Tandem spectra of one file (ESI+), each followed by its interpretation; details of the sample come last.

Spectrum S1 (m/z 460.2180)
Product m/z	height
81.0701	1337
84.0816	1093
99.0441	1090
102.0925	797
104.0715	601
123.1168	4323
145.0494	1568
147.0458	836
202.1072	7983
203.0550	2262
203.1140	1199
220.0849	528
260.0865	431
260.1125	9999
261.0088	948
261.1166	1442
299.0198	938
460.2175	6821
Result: Ion formula probably C21H34NO10+. Confidence 0.58. Retention time: 1.9 min.
Peak assignments: 460.2175: precursor; 260.1125: C11H18NO6+; 203.0550: C8H11O6+; 202.1072: C9H16NO4+; 145.0494: C6H9O4+; 123.1168: C9H15+; 104.0715: C4H10NO2+; 99.0441: C5H7O2+; 84.0816: C5H10N+; 81.0701: C6H9+
Possible structures for C21H33NO10 [M+H]+ (probability): CC1(C)CC(OC(=O)CCC(=O)O)CC(C)(C)N1CCOC(=O)CCC(=O)OCC(=O)O (in silico), p=11%; not listed, p=89%

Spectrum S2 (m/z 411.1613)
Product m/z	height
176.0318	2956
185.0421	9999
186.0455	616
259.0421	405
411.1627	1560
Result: Ion formula probably C18H28NaO9+. A better scan would help confirm this. Confidence 0.66. Retention time: 2.0 min.
Peak assignments: 411.1627: precursor; 259.0421: C8H12NaO8+; 185.0421: C6H10NaO5+

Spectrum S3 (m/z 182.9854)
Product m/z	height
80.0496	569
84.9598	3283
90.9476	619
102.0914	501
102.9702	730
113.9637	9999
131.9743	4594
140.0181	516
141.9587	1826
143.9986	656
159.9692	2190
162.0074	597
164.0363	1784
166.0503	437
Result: Likely inorganic or metal-containing ion. Confidence 0.80. Retention time: 1.8 min.

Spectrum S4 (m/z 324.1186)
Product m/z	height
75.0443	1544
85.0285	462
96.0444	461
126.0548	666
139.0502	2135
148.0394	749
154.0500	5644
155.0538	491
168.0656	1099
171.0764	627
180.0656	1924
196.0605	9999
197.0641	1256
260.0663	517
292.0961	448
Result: Ion formula probably C14H18N3O6+. Confidence 0.81. Retention time: 1.9 min.
Peak assignments: 260.0663: C12H10N3O4+ loss of C2H8O2; 196.0605: C9H10NO4+; 180.0656: C9H10NO3+; 171.0764: C7H11N2O3+; 168.0656: C8H10NO3+; 154.0500: C7H8NO3+; 148.0394: C8H6NO2+; 139.0502: C6H7N2O2+; 126.0548: C6H8NO2+; 96.0444: C5H6NO+; 85.0285: C4H5O2+; 75.0443: C3H7O2+

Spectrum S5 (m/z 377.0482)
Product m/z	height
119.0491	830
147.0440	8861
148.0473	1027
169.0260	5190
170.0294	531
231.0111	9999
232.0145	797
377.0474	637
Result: [M+Na]+ of C15H14O10; best candidate, uncertain: O=C(O)CC(O)(C(=O)O)C(OC(=O)C=Cc1ccc(O)cc1)C(=O)O. Confidence 0.61. Retention time: 1.9 min.
Peak assignments: 377.0474: precursor; 231.0111: C6H8NaO8+; 169.0260: C9H6NaO2+; 147.0440: C9H7O2+; 119.0491: C8H7O+
Possible structures for C15H14O10 [M+Na]+ (probability): O=C(O)CC(O)(C(=O)O)C(OC(=O)C=Cc1ccc(O)cc1)C(=O)O, p=61%; not listed, p=39%

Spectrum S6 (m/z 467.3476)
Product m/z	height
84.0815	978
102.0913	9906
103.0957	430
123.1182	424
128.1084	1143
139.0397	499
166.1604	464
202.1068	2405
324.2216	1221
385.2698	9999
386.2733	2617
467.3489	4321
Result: Ion formula probably C26H47N2O5+. This ion alone may not settle the call. Confidence 0.72. Retention time: 1.8 min.
Peak assignments: 467.3489: precursor; 385.2698: C20H37N2O5+ loss of C6H10; 202.1068: C9H16NO4+; 139.0397: C7H7O3+; 102.0913: C5H12NO+; 84.0815: C5H10N+

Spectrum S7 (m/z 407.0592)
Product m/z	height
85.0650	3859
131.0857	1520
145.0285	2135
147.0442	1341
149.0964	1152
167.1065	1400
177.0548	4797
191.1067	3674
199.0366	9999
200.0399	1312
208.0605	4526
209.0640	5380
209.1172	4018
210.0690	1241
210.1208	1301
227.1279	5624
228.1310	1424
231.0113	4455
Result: [M+Na]+ of C16H16O11; a weak lead is 2-Feruloylhydroxycitric acid, COc1cc(C=CC(=O)OC(C(=O)O)C(O)(CC(=O)O)C(=O)O)ccc1O or something close to it. Confidence 0.51. Retention time: 1.9 min.
Peak assignments: 231.0113: C6H8NaO8+; 199.0366: C10H8NaO3+; 191.1067: C12H15O2+; 177.0548: C10H9O3+; 149.0964: C10H13O+; 147.0442: C9H7O2+; 145.0285: C9H5O2+; 131.0857: C10H11+; 85.0650: C5H9O+
Possible structures for C16H16O11 [M+Na]+ (probability): 2-Feruloylhydroxycitric acid, COc1cc(C=CC(=O)OC(C(=O)O)C(O)(CC(=O)O)C(=O)O)ccc1O, p=38%; not listed, p=62%

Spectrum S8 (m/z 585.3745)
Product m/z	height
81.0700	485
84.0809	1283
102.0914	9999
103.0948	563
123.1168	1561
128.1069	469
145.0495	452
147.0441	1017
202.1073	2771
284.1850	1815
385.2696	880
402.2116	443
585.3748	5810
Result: Ion formula probably C30H53N2O9+. Confidence 0.69. Retention time: 1.9 min.
Peak assignments: 585.3748: precursor; 402.2116: C19H32NO8+; 385.2696: C20H37N2O5+; 284.1850: C15H26NO4+; 202.1073: C9H16NO4+; 147.0441: C9H7O2+; 145.0495: C6H9O4+; 128.1069: C7H14NO+; 123.1168: C9H15+; 102.0914: C5H12NO+; 84.0809: C5H10N+; 81.0700: C6H9+
Possible structures for C30H52N2O9 [M+H]+ (probability): CC1(C)CC(OC(=O)CCC(=O)OC2CC(C)(C)N(CCOC(=O)CCC(=O)O)C(C)(C)C2)CC(C)(C)N1CCO (in silico), p=10%; not listed, p=90%

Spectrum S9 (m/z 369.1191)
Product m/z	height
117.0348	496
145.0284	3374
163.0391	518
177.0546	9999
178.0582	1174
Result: [M+H]+ of C17H20O9; best candidate, uncertain: 3-O-Feruloylquinic acid, COc1cc(C=CC(=O)OC2CC(O)(C(=O)O)CC(O)C2O)ccc1O. Confidence 0.69. Retention time: 1.8 min.
Peak assignments: 177.0546: C10H9O3+; 163.0391: C9H7O3+; 145.0284: C9H5O2+
Possible structures for C17H20O9 [M+H]+ (probability): 3-O-Feruloylquinic acid, COc1cc(C=CC(=O)OC2CC(O)(C(=O)O)CC(O)C2O)ccc1O, p=69%; COc1ccc(C=CC(=O)OC2CC(O)(C(=O)O)CC(O)C2O)cc1O, p=8%; 4-Feruloylquinic acid, COc1cc(C=CC(=O)OC2C(O)CC(O)(C(=O)O)CC2O)ccc1O, p=4%; not listed, p=19%

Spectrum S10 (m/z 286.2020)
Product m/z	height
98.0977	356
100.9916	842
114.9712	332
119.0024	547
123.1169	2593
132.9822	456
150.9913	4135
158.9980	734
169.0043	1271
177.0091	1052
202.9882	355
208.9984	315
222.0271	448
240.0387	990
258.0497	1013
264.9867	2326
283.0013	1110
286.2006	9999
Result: Ion formula probably C15H28NO4+. Retention time: 1.8 min.

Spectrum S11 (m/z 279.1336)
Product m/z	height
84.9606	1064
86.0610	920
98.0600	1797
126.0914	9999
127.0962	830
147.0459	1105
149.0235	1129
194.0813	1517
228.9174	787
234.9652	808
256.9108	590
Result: Ion formula probably C14H19N2O4+. Confidence 0.58. Retention time: 1.8 min.
Peak assignments: 194.0813: C10H12NO3+ loss of C4H7NO; 149.0235: C8H5O3+; 126.0914: C7H12NO+; 98.0600: C5H8NO+; 86.0610: C4H8NO+

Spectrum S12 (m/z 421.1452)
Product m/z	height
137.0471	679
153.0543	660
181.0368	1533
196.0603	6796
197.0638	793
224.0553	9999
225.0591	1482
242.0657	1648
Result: Likely COc1ccc2c(c1OC)OC(OC1OC(CO)C(O)C(O)C1O)C(=O)N2O or a close isomer (C16H21NO11, [M+NH4]+). Confidence 0.72. Retention time: 2.0 min.
Peak assignments: 242.0657: C10H12NO6+; 224.0553: C10H10NO5+; 196.0603: C9H10NO4+; 181.0368: C8H7NO4+•; 153.0543: C8H9O3+
Possible structures for C16H21NO11 [M+NH4]+ (probability): COc1ccc2c(c1OC)OC(OC1OC(CO)C(O)C(O)C1O)C(=O)N2O, p=72%; not listed, p=28%

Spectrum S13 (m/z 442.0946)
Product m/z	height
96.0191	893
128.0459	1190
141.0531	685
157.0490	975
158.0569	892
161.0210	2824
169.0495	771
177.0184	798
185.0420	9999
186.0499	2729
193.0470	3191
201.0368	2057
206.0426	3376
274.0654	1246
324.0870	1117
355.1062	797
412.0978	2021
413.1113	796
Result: Formula candidates: C14H24N3O9S2+ 0.33. Small ions: 96.0191 C3H2N3O+. Retention time: 1.8 min.

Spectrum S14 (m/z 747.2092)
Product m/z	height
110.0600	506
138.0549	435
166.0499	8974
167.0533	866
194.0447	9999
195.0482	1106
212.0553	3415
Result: Ion formula probably C30H39N2O20+. Confidence 0.88. Retention time: 2.0 min.
Peak assignments: 212.0553: C9H10NO5+; 194.0447: C9H8NO4+; 166.0499: C8H8NO3+; 138.0549: C7H8NO2+; 110.0600: C6H8NO+
Possible structures for C15H19NO10 [2M+H]+ (probability): DIMBOA + O-Hex, COc1ccc2c(c1)OC(OC1OC(CO)C(O)C(O)C1O)C(=O)N2O, p=30%; not listed, p=70%

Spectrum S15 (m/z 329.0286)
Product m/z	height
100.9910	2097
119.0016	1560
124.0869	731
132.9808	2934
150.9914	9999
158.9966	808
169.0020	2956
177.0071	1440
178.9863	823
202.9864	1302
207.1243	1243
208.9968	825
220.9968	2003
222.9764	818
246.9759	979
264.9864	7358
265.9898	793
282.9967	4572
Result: Probably not a sample metabolite as such: calcium adduct ion, CaC10H13N2O8+. Confidence 0.66. Retention time: 1.9 min.

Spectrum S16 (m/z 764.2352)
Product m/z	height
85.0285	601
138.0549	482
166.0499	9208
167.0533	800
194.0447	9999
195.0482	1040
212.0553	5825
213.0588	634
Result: Ion formula probably C30H42N3O20+. This ion alone may not settle the call. Confidence 0.62. Retention time: 2.0 min.
Peak assignments: 212.0553: C9H10NO5+; 194.0447: C9H8NO4+; 166.0499: C8H8NO3+; 138.0549: C7H8NO2+; 85.0285: C4H5O2+

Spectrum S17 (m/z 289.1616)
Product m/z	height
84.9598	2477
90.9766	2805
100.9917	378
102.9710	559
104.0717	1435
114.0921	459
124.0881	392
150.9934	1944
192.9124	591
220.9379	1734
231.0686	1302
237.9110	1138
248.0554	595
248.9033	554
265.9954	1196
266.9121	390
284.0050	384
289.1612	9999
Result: Likely inorganic or metal-containing ion. A better scan would help confirm this. Confidence 0.78. Retention time: 1.9 min.

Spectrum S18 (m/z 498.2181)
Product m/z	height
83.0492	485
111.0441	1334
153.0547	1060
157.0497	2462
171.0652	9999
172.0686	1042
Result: Ion C20H36NO13+, likely [M+NH4]+ of C20H32O13; structure open. Confidence 0.83. Retention time: 1.9 min.
Peak assignments: 171.0652: C8H11O4+; 157.0497: C7H9O4+; 153.0547: C8H9O3+; 111.0441: C6H7O2+; 83.0492: C5H7O+

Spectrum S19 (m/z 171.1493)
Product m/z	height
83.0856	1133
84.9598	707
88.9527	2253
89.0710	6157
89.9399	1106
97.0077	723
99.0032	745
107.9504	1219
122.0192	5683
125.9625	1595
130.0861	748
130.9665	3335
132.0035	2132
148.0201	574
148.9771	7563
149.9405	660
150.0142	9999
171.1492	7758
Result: Ion formula probably C9H19N2O+. The call may need more than this one scan. Much of the strong signal is not assigned to this ion. Retention time: 1.8 min.

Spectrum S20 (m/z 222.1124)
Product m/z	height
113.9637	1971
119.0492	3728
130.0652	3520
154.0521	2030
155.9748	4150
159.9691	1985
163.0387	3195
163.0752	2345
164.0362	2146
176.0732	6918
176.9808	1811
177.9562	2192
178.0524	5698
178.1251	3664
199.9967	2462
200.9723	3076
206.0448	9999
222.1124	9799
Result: Ion C12H16NO3+, likely [M+H]+ of C12H15NO3; structure open. Much of the strong signal is not assigned to this ion. Retention time: 1.8 min.

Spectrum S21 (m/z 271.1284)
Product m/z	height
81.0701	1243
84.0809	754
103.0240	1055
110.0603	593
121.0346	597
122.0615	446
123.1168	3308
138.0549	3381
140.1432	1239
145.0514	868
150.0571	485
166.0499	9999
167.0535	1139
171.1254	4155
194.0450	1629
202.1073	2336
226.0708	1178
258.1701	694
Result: Ion formula probably C12H19N2O5+. A better scan would help confirm this. Confidence 0.72. Retention time: 1.9 min.
Peak assignments: 226.0708: C10H12NO5+ loss of C2H7N; 202.1073: C9H16NO4+ loss of C3H3NO; 194.0450: C9H8NO4+ loss of C3H11NO; 166.0499: C8H8NO3+; 140.1432: C9H18N+; 138.0549: C7H8NO2+; 123.1168: C9H15+; 110.0603: C6H8NO+; 84.0809: C5H10N+; 81.0701: C6H9+

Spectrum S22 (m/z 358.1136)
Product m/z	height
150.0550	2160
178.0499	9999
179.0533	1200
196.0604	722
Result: Likely HMBOA + O-Hex, COc1ccc2c(c1)OC(OC1OC(CO)C(O)C(O)C1O)C(=O)N2 or a close isomer (C15H19NO9, [M+H]+). Confidence 0.75. Retention time: 1.9 min.
Peak assignments: 196.0604: C9H10NO4+; 178.0499: C9H8NO3+; 150.0550: C8H8NO2+
Possible structures for C15H19NO9 [M+H]+ (probability): HMBOA + O-Hex, COc1ccc2c(c1)OC(OC1OC(CO)C(O)C(O)C1O)C(=O)N2, p=75%; COc1ccc2c(c1)OC(C1OC(CO)C(O)C(O)C1O)C(=O)N2O, p=3%; not listed, p=22%

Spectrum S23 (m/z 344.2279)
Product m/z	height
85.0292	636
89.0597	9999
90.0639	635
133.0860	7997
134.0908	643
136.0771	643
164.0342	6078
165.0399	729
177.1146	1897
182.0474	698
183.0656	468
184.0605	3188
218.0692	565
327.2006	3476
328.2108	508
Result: Likely heptaethylene glycol, OCCOCCOCCOCCOCCOCCOCCO (C14H30O8, [M+NH4]+). Confidence 0.82. Retention time: 1.8 min.
Peak assignments: 327.2006: C14H31O8+ loss of NH3; 183.0656: C9H11O4+; 177.1146: C11H15NO+•; 133.0860: C6H13O3+ (*CCOCCOCCO); 89.0597: C4H9O2+ (*CCOCCO); 85.0292: C4H5O2+
Possible structures for C14H30O8 [M+NH4]+ (probability): heptaethylene glycol, OCCOCCOCCOCCOCCOCCOCCO, p=82%; not listed, p=18%

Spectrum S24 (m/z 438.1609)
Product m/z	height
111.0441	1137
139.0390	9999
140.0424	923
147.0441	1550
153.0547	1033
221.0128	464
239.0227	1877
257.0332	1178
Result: Ion C17H28NO12+, likely [M+NH4]+ of C17H24O12; structure open. Confidence 0.86. Retention time: 1.9 min.
Peak assignments: 221.0128: C3H9O11+; 153.0547: C8H9O3+; 147.0441: C9H7O2+; 139.0390: C7H7O3+; 111.0441: C6H7O2+

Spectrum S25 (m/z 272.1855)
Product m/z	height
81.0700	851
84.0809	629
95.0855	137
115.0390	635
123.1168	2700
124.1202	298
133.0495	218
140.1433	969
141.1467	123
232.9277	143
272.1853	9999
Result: [M+H]+ of C14H25NO4; a weak lead is COC(=O)CCC(=O)OC1CC(C)(C)NC(C)(C)C1 or something close to it. Confidence 0.51. Retention time: 1.9 min.
Peak assignments: 272.1853: precursor; 140.1433: C9H18N+; 133.0495: C5H9O4+; 123.1168: C9H15+; 115.0390: C5H7O3+; 95.0855: C7H11+; 84.0809: C5H10N+; 81.0700: C6H9+
Possible structures for C14H25NO4 [M+H]+ (probability): COC(=O)CCC(=O)OC1CC(C)(C)NC(C)(C)C1, p=38%; CC1(C)CC(OC(=O)CCCC(=O)O)CC(C)(C)N1, p=37%; not listed, p=25%

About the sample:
Source: Zea mays with Bacillus subtilis
Acquired on: Q-Exactive
Preparation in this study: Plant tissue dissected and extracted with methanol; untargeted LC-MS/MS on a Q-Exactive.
Material: corn plant tissue
Extract: methanol
Treatment: Bacillus subtilis inoculation
Title: Corn-Bacillus Interaction V
MassIVE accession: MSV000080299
